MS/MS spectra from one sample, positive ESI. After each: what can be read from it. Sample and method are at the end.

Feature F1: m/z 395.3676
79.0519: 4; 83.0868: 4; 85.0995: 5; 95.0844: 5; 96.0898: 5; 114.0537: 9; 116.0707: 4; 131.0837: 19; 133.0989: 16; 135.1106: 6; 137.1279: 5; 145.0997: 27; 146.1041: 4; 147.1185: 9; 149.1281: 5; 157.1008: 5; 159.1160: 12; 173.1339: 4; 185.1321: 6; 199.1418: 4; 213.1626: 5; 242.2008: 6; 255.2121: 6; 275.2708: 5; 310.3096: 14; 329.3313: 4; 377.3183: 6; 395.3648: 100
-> Ion formula C29H47+; adduct and structure open. A better scan would help confirm this. tR 6.9 min.

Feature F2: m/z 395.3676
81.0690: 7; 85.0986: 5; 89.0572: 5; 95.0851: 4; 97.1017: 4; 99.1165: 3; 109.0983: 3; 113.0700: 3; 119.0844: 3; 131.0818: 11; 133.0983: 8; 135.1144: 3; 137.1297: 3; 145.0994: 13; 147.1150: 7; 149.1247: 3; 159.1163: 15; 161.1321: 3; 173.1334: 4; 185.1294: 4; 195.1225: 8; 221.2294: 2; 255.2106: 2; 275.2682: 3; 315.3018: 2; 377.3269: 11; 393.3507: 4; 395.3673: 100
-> Ion formula C29H47+; adduct and structure open. tR 6.9 min.

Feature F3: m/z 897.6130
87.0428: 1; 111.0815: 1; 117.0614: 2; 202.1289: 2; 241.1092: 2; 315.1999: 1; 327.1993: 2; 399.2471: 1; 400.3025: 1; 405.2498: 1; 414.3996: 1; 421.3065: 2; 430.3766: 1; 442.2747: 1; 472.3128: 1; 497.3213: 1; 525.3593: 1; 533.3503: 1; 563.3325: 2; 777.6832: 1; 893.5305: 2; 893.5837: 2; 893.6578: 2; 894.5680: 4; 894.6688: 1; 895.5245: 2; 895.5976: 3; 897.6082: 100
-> Ion formula probably C44H90NaO16+. This ion alone may not settle the call. tR 6.8 min.

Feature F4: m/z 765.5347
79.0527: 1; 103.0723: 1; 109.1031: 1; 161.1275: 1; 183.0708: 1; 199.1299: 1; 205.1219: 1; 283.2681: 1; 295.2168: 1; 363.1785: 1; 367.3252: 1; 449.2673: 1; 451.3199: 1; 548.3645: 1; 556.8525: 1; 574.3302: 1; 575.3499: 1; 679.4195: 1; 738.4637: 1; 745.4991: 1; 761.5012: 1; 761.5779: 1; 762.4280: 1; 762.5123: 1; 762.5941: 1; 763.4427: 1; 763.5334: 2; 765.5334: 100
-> Ion formula probably C38H78NaO13+. This ion alone may not settle the call. tR 6.9 min.

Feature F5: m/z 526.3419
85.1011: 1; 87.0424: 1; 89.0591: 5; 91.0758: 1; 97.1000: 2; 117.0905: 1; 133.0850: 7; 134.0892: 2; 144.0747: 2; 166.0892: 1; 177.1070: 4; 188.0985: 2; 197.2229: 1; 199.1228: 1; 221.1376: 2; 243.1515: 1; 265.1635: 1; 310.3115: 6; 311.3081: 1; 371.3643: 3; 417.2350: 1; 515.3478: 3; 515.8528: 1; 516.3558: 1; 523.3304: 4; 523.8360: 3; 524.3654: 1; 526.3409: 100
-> Low-mass fragments fit 117.0905 C6H13O2+, 97.1000 C7H13+, 89.0591 C4H9O2+, 85.1011 C6H13+. Formula: undetermined. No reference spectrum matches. tR 6.9 min.

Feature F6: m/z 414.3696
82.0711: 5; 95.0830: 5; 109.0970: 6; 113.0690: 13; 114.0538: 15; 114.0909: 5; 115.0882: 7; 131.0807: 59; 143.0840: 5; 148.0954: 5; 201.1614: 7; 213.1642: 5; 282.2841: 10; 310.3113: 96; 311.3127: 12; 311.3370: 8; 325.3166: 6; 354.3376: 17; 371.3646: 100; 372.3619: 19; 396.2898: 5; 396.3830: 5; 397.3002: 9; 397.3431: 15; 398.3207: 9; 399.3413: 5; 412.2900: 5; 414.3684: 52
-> Ion formula C23H48N3O3+; adduct and structure open. A better scan would help confirm this. tR 6.8 min.

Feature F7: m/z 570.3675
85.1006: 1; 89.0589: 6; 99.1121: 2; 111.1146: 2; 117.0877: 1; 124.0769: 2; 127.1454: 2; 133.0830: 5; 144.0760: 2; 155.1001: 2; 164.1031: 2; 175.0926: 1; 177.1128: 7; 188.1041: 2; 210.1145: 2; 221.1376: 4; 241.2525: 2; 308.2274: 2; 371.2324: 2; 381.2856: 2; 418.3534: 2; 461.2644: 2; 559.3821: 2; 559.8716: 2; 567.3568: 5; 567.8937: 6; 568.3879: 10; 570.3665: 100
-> Low-mass fragments fit 144.0760 C5H10N3O2+, 89.0589 C4H9O2+, 85.1006 C6H13+. Formula: undetermined. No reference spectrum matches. tR 6.9 min.

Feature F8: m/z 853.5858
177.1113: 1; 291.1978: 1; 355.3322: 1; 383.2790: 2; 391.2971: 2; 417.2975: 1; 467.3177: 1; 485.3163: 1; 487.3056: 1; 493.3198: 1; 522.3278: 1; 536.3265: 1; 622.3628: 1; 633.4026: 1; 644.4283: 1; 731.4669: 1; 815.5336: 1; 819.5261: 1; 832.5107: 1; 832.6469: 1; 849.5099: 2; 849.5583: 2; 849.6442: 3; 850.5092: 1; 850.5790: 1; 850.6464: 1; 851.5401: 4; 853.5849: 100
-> Ion formula probably C42H86NaO15+. This ion alone may not settle the call. tR 6.8 min.
